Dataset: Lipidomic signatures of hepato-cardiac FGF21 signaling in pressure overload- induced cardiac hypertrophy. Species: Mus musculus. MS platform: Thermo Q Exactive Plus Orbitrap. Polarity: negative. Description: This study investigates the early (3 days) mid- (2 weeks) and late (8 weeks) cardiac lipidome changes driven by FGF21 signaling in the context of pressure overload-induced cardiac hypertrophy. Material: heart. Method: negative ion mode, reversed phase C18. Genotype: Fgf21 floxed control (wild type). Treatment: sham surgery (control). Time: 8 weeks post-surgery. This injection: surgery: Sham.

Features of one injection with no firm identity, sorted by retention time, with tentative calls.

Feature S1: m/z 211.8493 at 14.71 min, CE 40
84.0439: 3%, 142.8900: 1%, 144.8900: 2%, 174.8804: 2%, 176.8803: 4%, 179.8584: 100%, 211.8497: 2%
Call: Likely inorganic or metal-containing ion.

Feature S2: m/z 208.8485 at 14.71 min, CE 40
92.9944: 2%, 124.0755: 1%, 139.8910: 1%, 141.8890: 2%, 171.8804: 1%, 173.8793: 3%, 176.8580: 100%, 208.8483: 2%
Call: Likely inorganic or metal-containing ion.

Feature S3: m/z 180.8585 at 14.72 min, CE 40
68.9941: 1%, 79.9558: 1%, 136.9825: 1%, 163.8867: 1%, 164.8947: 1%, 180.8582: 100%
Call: Likely inorganic or metal-containing ion.

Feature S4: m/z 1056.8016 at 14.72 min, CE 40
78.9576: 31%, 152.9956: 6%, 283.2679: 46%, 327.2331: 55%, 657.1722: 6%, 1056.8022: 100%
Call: Assigned ions: 327.2331 C22H31O2-, 152.9956 C3H6O5P-. Ion C63H111NO9P-, likely [M-H]- of C63H112NO9P; structure open.

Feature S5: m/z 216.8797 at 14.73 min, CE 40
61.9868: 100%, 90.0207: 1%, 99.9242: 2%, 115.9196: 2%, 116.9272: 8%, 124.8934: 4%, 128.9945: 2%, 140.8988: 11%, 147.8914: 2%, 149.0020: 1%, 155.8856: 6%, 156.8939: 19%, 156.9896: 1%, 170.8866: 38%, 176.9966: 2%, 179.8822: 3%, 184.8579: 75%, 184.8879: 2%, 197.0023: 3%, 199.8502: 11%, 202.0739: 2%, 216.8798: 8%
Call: Likely inorganic or metal-containing ion.

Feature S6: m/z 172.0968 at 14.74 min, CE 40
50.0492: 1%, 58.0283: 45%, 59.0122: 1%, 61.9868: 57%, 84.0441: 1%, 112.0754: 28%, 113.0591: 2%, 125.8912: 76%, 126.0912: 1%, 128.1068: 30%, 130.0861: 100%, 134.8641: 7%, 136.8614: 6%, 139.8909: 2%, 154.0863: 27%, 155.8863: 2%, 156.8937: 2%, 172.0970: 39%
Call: Tentative composition C8H14NO3-.

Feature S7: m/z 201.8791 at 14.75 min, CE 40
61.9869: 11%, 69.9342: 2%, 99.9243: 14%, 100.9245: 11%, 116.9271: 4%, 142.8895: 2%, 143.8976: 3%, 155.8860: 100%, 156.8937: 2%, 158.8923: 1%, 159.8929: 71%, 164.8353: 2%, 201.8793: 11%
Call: Likely inorganic or metal-containing ion.

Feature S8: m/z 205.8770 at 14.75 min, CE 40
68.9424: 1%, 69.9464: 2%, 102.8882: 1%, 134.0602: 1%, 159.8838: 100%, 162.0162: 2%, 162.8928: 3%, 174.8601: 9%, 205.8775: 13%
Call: Likely inorganic or metal-containing ion.
